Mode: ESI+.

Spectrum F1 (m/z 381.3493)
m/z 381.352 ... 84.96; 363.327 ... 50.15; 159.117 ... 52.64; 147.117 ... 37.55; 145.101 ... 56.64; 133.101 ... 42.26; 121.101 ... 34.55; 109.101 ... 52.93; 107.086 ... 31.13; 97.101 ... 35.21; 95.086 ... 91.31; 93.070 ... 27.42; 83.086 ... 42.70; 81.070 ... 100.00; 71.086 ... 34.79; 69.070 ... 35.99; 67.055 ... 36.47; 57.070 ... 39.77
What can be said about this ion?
Ion C28H45+, likely [M+H-2H2O]+ of C28H48O2; structure open. Likely class: Steroids and steroid derivatives. Elutes at 5.6 min.

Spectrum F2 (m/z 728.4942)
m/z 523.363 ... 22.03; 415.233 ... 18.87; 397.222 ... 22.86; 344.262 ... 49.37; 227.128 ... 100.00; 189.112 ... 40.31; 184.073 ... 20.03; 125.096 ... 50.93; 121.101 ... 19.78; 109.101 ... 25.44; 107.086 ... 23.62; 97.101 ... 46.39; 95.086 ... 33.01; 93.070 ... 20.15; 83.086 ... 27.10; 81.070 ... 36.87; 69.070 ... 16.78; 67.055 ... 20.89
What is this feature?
Tentative composition C39H70NO11+. Elutes at 5.6 min.

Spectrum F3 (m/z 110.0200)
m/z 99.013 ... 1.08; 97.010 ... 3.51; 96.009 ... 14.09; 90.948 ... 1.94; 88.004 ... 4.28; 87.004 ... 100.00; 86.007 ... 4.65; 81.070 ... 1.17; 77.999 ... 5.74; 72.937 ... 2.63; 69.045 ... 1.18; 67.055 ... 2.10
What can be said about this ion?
Likely magnesium adduct ion: MgC2H4N3O+. This scan alone may not settle the call. Elutes at 5.6 min.

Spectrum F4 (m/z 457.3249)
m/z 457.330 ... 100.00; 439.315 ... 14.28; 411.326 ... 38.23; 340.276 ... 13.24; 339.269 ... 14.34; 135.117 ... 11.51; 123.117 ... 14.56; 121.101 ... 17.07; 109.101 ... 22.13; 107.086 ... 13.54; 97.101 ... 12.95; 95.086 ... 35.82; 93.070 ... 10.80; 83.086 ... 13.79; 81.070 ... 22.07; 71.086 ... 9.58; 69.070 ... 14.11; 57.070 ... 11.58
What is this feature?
Mass differences fit H2O to 439.315. Small ions: 109.101 C8H13+, 95.086 C7H11+, 81.070 C6H9+. Formula candidates: C29H46O2P+ (score 0.15, explains 100%). Elutes at 5.6 min.

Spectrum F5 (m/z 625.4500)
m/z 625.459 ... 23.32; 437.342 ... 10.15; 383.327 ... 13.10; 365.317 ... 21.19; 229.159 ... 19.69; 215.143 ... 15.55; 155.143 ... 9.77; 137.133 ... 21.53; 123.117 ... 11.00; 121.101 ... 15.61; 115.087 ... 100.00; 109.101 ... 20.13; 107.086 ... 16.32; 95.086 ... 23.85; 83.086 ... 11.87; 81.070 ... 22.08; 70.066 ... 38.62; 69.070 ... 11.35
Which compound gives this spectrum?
Small ions: 115.087 C5H11N2O+, 95.086 C7H11+, 70.066 C4H8N+. Commonly read as 70.066 (proline immonium), though other structures fit. Elutes at 5.6 min.

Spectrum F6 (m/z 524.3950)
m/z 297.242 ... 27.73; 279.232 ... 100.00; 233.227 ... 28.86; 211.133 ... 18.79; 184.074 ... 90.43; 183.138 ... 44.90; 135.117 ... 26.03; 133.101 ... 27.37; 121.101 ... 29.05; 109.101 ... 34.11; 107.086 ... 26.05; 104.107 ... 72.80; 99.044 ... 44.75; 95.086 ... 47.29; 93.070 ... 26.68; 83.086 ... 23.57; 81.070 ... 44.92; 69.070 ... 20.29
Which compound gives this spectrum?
Small ions: 104.107 C5H14NO+, 95.086 C7H11+, 81.070 C6H9+. Commonly read as 104.107 (choline), though other structures fit. Elutes at 5.6 min.

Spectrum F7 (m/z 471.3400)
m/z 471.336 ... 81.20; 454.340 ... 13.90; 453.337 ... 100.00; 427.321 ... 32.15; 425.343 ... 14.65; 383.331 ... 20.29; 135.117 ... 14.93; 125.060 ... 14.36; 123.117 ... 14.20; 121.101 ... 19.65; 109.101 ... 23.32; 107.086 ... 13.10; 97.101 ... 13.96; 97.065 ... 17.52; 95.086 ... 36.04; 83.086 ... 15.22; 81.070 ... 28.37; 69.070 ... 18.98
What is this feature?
Small ions: 109.101 C8H13+, 95.086 C7H11+, 81.070 C6H9+. Elutes at 5.6 min.

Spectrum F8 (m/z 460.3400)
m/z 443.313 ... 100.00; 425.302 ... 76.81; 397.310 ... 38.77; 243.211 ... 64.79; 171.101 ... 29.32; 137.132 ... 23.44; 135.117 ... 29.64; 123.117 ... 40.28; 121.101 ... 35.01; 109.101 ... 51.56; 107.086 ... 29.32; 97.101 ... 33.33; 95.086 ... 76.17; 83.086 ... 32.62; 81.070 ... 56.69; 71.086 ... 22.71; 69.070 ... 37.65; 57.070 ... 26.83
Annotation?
Mass differences fit NH3 to 443.313, H2O + NH3 to 425.302. Tentative composition C26H47NNaO4+. Another ion of the same compound would help confirm this. Elutes at 5.7 min.

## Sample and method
Sample origin: Homo sapiens
Instrument: Q Exactive
Preparation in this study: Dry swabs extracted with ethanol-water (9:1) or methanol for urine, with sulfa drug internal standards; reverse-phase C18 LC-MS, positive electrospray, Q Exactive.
Clinical group: healthy
Extract: ethanol-water (9:1)
Material: vagina
Method: C18 positive ESI, Q Exactive
Title: Amerindians UrbanizationGradient
